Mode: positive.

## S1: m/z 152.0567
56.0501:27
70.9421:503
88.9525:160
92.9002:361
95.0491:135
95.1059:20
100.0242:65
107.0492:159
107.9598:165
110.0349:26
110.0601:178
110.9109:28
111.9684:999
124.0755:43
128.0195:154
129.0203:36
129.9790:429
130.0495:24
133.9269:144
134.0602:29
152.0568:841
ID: Reads as inorganic or metal-containing ion. This scan alone may not settle the call. (p = 0.78). tR 76 s.

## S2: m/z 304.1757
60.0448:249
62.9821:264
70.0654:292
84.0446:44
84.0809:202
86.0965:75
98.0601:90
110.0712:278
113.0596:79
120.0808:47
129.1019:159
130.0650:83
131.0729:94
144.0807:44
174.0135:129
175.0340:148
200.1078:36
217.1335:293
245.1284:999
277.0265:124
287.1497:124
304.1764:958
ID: C15H22N5O2+; most likely C15H21N5O2 as [M+H]+. No structure assigned. (p = 0.87). tR 83 s.
Peaks:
- 60.0448: C2H6NO+
- 70.0654: C4H8N+
- 84.0446: C4H6NO+
- 84.0809: C5H10N+
- 86.0965: C5H12N+
- 98.0601: C5H8NO+
- 110.0712: C5H8N3+
- 113.0596: C6H9O2+
- 120.0808: C8H10N+
- 129.1019: C6H13N2O+
- 130.0650: C9H8N+
- 144.0807: C10H10N+
- 217.1335: C13H17N2O+
- 245.1284: C14H17N2O2+
- 287.1497: C15H19N4O2+
- 304.1764: C15H22N5O2+ (precursor)
Structure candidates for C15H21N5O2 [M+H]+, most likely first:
- N=C(N)NCCCC1NC(=O)C(Cc2ccccc2)NC1=O: 53%
- CC1(CCNC(=N)N)NC(=O)C(Cc2ccccc2)NC1=O (in silico): 3%
- none of these: 44%

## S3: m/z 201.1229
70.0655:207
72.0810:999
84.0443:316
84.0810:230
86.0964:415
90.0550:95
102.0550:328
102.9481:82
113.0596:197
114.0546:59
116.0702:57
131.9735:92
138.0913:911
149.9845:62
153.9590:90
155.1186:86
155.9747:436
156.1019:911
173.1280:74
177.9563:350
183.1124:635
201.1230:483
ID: Tentative composition C9H17N2O3+. This scan alone may not settle the call. (p = 0.84). tR 84 s.
Peaks:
- 70.0655: C4H8N+
- 72.0810: C4H10N+
- 84.0443: C4H6NO+
- 84.0810: C5H10N+
- 86.0964: C5H12N+
- 90.0550: C3H8NO2+
- 102.0550: C4H8NO2+
- 113.0596: C6H9O2+
- 114.0546: C5H8NO2+
- 116.0702: C5H10NO2+
- 138.0913: C8H12NO+
- 155.1186: C8H15N2O+
- 156.1019: C8H14NO2+
- 173.1280: C8H17N2O2+
- 183.1124: C9H15N2O2+
- 201.1230: C9H17N2O3+ (precursor)

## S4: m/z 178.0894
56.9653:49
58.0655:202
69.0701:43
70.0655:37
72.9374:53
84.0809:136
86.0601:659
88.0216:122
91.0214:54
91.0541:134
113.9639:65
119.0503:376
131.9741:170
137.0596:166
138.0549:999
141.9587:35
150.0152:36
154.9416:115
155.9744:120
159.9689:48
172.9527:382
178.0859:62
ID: Fragments with one fitting formula: 86.0601 C4H8NO+, 84.0809 C5H10N+, 58.0655 C3H8N+. Formula: undetermined. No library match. tR 74 s.

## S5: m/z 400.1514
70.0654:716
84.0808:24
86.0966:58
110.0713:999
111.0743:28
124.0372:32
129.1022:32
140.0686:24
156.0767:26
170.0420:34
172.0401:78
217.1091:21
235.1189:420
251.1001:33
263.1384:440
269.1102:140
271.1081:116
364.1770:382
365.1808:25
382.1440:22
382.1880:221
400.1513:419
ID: Tentative composition C15H27N3NaO6S+. (p = 0.53). tR 82 s.
Peaks:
- 70.0654: C4H8N+
- 86.0966: C5H12N+
- 110.0713: C5H8N3+
- 263.1384: C14H19N2O3+
- 269.1102: C10H18N2NaO5+
- 271.1081: C10H20N2NaO3S+
- 400.1513: C15H27N3NaO6S+ (precursor)

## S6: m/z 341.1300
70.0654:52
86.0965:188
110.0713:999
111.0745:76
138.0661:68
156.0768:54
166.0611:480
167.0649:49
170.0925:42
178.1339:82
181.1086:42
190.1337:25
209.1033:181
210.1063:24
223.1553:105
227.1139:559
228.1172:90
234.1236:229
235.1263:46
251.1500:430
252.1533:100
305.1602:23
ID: Fragments with one fitting formula: 138.0661 C6H8N3O+, 110.0713 C5H8N3+, 86.0965 C5H12N+, 70.0654 C4H8N+. Possible markers: 110.0713 (histidine immonium), 86.0965 (leucine or isoleucine immonium). Formula: undetermined. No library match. tR 59 s.

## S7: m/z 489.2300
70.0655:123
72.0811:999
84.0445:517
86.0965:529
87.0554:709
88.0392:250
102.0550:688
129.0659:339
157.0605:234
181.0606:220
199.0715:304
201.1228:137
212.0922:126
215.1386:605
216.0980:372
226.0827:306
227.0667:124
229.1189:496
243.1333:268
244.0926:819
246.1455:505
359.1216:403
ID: [M+H]+ of C19H32N6O9; a weak lead is CCC(C)C(NC(=O)C(CC(N)=O)NC(=O)C(CCC(=O)O)NC(=O)C(N)CC(N)=O)C(=O)O or something close to it. (p = 0.51). tR 83 s.
Peaks:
- 70.0655: C4H8N+
- 72.0811: C4H10N+
- 84.0445: C4H6NO+
- 86.0965: C5H12N+
- 87.0554: C3H7N2O+
- 88.0392: C3H6NO2+
- 102.0550: C4H8NO2+
- 129.0659: C5H9N2O2+
- 157.0605: C6H9N2O3+
- 181.0606: C8H9N2O3+
- 199.0715: C8H11N2O4+
- 201.1228: C9H17N2O3+
- 215.1386: C10H19N2O3+
- 216.0980: C8H14N3O4+
- 226.0827: C9H12N3O4+
- 243.1333: C11H19N2O4+
- 244.0926: C9H14N3O5+
- 246.1455: C10H20N3O4+
Structure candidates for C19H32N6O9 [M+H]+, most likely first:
- CCC(C)C(NC(=O)C(CC(N)=O)NC(=O)C(CCC(=O)O)NC(=O)C(N)CC(N)=O)C(=O)O: 19%
- CC(C)CC(NC(=O)C(CC(N)=O)NC(=O)C(CCC(=O)O)NC(=O)C(N)CC(N)=O)C(=O)O (in silico): 5%
- none of these: 76%

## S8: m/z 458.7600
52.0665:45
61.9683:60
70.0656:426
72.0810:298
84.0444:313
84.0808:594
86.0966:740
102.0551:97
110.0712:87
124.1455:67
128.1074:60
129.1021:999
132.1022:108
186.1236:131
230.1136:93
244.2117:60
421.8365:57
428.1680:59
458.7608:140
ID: Fragments with one fitting formula: 132.1022 C6H14NO2+, 129.1021 C6H13N2O+, 128.1074 C7H14NO+, 110.0712 C5H8N3+, 102.0551 C4H8NO2+, 86.0966 C5H12N+, 84.0808 C5H10N+, 84.0444 C4H6NO+, 72.0810 C4H10N+, 70.0656 C4H8N+. Possible markers: 86.0966 (leucine or isoleucine immonium), 84.0808 (lysine or pipecolate immonium), 84.0444 (glutamate or glutamine fragment). Formula: undetermined. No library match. tR 82 s.

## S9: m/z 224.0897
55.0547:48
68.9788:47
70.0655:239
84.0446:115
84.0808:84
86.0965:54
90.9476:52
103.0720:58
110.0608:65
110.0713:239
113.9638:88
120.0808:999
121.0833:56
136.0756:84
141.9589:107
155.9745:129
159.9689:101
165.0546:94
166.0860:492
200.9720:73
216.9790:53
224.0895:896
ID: Fragments with one fitting formula: 136.0756 C8H10NO+, 86.0965 C5H12N+, 84.0808 C5H10N+, 84.0446 C4H6NO+, 70.0655 C4H8N+. Possible markers: 70.0655 (proline immonium). Formula: undetermined. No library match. tR 87 s.

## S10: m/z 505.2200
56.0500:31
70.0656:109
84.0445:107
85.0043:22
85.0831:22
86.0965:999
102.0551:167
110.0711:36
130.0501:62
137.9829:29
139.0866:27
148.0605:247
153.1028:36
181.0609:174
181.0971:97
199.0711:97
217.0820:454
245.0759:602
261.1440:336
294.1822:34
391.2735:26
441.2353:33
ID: Fragments with one fitting formula: 148.0605 C5H10NO4+, 130.0501 C5H8NO3+, 102.0551 C4H8NO2+, 86.0965 C5H12N+, 84.0445 C4H6NO+, 70.0656 C4H8N+. Possible markers: 86.0965 (leucine or isoleucine immonium). Formula: undetermined. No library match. tR 75 s.

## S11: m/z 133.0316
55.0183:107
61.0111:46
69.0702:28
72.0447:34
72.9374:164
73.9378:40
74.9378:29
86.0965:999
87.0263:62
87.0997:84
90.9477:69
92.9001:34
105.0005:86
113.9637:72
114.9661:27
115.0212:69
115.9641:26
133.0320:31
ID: Fragments with one fitting formula: 55.0183 C3H3O+. Formula: undetermined. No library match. tR 74 s.

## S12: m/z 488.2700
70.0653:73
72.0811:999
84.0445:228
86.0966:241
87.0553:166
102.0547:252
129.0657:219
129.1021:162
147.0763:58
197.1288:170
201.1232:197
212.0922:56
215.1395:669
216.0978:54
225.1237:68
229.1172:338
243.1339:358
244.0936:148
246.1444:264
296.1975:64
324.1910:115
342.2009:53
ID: Fragments with one fitting formula: 147.0763 C5H11N2O3+, 129.1021 C6H13N2O+, 129.0657 C5H9N2O2+, 102.0547 C4H8NO2+, 87.0553 C3H7N2O+, 86.0966 C5H12N+, 84.0445 C4H6NO+, 72.0811 C4H10N+, 70.0653 C4H8N+. Possible markers: 86.0966 (leucine or isoleucine immonium), 84.0445 (glutamate or glutamine fragment). Formula: undetermined. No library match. tR 87 s.

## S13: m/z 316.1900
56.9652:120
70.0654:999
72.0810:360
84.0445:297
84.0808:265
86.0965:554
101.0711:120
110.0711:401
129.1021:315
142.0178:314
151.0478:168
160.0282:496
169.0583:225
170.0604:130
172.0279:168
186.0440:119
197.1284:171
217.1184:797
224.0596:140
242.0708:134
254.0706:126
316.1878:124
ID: Fragments with one fitting formula: 129.1021 C6H13N2O+, 110.0711 C5H8N3+, 101.0711 C4H9N2O+, 86.0965 C5H12N+, 84.0808 C5H10N+, 84.0445 C4H6NO+, 72.0810 C4H10N+, 70.0654 C4H8N+. Possible markers: 110.0711 (histidine immonium), 86.0965 (leucine or isoleucine immonium), 84.0808 (lysine or pipecolate immonium). Formula: undetermined. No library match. tR 78 s.

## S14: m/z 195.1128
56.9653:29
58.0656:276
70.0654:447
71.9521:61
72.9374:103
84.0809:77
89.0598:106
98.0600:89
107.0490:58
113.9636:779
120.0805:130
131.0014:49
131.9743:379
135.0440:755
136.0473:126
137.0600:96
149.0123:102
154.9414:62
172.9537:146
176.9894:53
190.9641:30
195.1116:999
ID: The ion is C10H15N2O2+. (p = 0.97). tR 97 s.
Peaks:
- 58.0656: C3H8N+
- 70.0654: C4H8N+
- 84.0809: C5H10N+
- 98.0600: C5H8NO+
- 107.0490: C7H7O+
- 120.0805: C8H10N+
- 135.0440: C8H7O2+
- 137.0600: C8H9O2+
- 195.1116: C10H15N2O2+ (precursor)

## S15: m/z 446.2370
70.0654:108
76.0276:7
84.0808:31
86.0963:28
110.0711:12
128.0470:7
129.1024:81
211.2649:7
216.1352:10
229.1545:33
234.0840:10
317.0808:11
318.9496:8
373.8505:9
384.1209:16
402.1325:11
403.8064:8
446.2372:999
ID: Fragments with one fitting formula: 129.1024 C6H13N2O+, 110.0711 C5H8N3+, 86.0963 C5H12N+, 84.0808 C5H10N+, 70.0654 C4H8N+. Possible markers: 86.0963 (leucine or isoleucine immonium), 84.0808 (lysine or pipecolate immonium), 70.0654 (proline immonium). Formula: undetermined. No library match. tR 73 s.

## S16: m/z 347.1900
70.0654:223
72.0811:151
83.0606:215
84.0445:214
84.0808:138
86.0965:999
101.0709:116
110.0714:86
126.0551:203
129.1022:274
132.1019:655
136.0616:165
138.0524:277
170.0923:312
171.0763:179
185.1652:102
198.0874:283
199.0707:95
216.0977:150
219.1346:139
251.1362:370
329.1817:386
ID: Fragments with one fitting formula: 136.0616 C5H6N5+, 132.1019 C6H14NO2+, 129.1022 C6H13N2O+, 126.0551 C6H8NO2+, 110.0714 C5H8N3+, 101.0709 C4H9N2O+, 86.0965 C5H12N+, 84.0808 C5H10N+, 84.0445 C4H6NO+, 83.0606 C4H7N2+, 72.0811 C4H10N+, 70.0654 C4H8N+. Possible markers: 136.0616 (protonated adenine), 86.0965 (leucine or isoleucine immonium), 84.0445 (glutamate or glutamine fragment). Formula: undetermined. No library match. tR 67 s.

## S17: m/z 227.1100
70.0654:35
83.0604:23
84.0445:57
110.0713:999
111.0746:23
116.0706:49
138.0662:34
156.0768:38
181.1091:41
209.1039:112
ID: Fragments with one fitting formula: 84.0445 C4H6NO+. Formula: undetermined. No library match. tR 59 s.

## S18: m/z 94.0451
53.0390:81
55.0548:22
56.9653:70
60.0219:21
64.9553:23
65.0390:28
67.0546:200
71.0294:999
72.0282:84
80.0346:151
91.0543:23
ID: Formula: undetermined. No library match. tR 101 s.

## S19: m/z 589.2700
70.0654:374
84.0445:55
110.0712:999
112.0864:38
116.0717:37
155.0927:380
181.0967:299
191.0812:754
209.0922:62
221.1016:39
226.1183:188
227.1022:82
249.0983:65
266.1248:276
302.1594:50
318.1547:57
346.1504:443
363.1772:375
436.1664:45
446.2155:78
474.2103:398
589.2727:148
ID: C26H37N8O8+; most likely C26H36N8O8 as [M+H]+. No structure assigned. (p = 0.82). tR 100 s.
Peaks:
- 70.0654: C4H8N+
- 84.0445: C4H6NO+
- 110.0712: C5H8N3+
- 155.0927: C6H11N4O+
- 181.0967: C9H13N2O2+
- 191.0812: C10H11N2O2+
- 209.0922: C10H13N2O3+
- 226.1183: C10H16N3O3+
- 227.1022: C10H15N2O4+
- 249.0983: C11H13N4O3+
- 266.1248: C11H16N5O3+
- 302.1594: C14H24NO6+
- 318.1547: C14H24NO7+
- 589.2727: C26H37N8O8+ (precursor)
Structure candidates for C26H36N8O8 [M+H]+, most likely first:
- NC(=O)CCC(NC(=O)C(Cc1cnc[nH]1)NC(=O)C1CCCN1C(=O)C1CCC(=O)N1)C(=O)N1CCCC1C(=O)O (in silico): 14%
- none of these: 86%

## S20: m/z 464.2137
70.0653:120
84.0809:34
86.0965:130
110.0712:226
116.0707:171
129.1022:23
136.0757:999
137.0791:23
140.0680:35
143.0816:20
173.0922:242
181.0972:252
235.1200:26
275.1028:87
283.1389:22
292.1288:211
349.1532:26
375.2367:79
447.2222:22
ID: C21H30N5O7+; most likely C21H29N5O7 as [M+H]+. No structure assigned. (p = 0.71). tR 82 s.
Peaks:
- 70.0653: C4H8N+
- 86.0965: C5H12N+
- 110.0712: C5H8N3+
- 116.0707: C5H10NO2+
- 136.0757: C8H10NO+
- 173.0922: C7H13N2O3+
- 181.0972: C9H13N2O2+
- 275.1028: C14H15N2O4+
- 292.1288: C14H18N3O4+
Structure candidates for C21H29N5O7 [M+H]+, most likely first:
- CC(C)CC(NC(=O)C1OC1C(=O)NCC(N)=O)C(=O)NC(Cc1ccc(O)cc1)C(N)=O: 6%
- NC(=O)CCC(NC(=O)C(N)Cc1ccc(O)cc1)C(=O)NCC(=O)N1CCCC1C(=O)O (in silico): 5%
- NC(=O)CCC(N)C(=O)NC(Cc1ccc(O)cc1)C(=O)NCC(=O)N1CCCC1C(=O)O (in silico): 3%
- NC(=O)CCC(NC(=O)C(N)Cc1ccc(O)cc1)C(=O)N1CCCC1C(=O)NCC(=O)O (in silico): 3%
- none of these: 83%

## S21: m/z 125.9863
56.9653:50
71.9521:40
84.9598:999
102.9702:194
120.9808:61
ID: Likely calcium adduct ion: CaC3H4NO2+. (p = 0.65). tR 75 s.

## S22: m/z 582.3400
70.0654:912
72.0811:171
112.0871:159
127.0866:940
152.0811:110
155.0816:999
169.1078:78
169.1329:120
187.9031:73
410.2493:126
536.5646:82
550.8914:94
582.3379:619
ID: Fragments with one fitting formula: 169.1078 C7H13N4O+, 155.0816 C7H11N2O2+, 127.0866 C6H11N2O+, 112.0871 C5H10N3+, 72.0811 C4H10N+, 70.0654 C4H8N+. Possible markers: 70.0654 (proline immonium). Formula: undetermined. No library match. tR 63 s.

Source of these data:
Source given for the study: food fermentation metagenome
MS platform: Q Exactive
Preparation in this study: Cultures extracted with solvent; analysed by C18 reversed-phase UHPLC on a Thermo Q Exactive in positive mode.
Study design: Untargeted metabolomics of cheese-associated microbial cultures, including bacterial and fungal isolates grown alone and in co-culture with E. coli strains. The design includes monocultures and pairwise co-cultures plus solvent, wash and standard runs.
Method: C18 RP-UHPLC positive, Q Exactive
Dataset: cheese cultures - Jan 2018
Tags: cheese, bacteria, fungi, untargeted
Repository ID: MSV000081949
